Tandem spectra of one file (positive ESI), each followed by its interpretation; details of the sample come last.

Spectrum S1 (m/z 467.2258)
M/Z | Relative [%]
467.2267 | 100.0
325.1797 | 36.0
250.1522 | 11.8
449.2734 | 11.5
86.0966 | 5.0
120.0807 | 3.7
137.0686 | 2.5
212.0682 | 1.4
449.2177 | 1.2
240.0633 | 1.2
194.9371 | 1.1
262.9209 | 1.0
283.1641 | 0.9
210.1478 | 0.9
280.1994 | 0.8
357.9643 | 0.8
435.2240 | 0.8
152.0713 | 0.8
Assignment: Small ions: 120.0807 C8H10N+, 86.0966 C5H12N+. No formula scored well. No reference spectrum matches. Elutes at 3.2 min.

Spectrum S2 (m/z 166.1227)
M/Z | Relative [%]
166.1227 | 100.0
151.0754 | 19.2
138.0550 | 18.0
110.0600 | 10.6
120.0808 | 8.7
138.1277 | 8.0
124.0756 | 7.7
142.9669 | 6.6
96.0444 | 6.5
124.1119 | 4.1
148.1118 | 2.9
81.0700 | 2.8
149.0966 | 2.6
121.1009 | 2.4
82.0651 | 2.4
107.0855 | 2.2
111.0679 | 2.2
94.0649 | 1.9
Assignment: Ion formula C10H16NO+; adduct and structure open. (p = 0.99). Elutes at 3.1 min.
Peak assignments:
  81.0700 C6H9+
  82.0651 C5H8N+
  94.0649 C6H8N+
  96.0444 C5H6NO+
  107.0855 C8H11+
  110.0600 C6H8NO+
  120.0808 C8H10N+
  121.1009 C9H13+
  124.0756 C7H10NO+
  124.1119 C8H14N+
  138.1277 C9H16N+
  148.1118 C10H14N+
  149.0966 C10H13O+
  166.1227 C10H16NO+ precursor

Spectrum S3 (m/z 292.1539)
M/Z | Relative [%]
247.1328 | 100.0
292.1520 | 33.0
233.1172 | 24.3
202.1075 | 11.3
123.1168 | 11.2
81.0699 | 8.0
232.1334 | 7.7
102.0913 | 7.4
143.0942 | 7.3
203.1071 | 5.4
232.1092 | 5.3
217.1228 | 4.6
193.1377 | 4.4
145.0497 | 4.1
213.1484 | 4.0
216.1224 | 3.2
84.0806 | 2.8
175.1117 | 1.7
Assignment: Best ion formula, uncertain: C16H22NO4+. (p = 0.81). Elutes at 3.4 min.
Peak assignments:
  81.0699 C6H9+
  102.0913 C5H12NO+
  123.1168 C9H15+
  145.0497 C6H9O4+
  202.1075 C9H16NO4+
  203.1071 C13H15O2+
  217.1228 C14H17O2+
  232.1334 C14H18NO2+
  233.1172 C14H17O3+
  247.1328 C15H19O3+
  292.1520 C16H22NO4+ precursor

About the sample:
Sample origin: Homo sapiens
Acquired on: Q Exactive
Study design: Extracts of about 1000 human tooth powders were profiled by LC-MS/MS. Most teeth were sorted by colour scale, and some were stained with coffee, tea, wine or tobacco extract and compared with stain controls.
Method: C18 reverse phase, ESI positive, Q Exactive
Extract: methanol-water (1:1)
Material: tooth powder
Clinical group: no disease reported
Data set: phase2 1000 teeth
Keywords: Teeth, Stains
Repository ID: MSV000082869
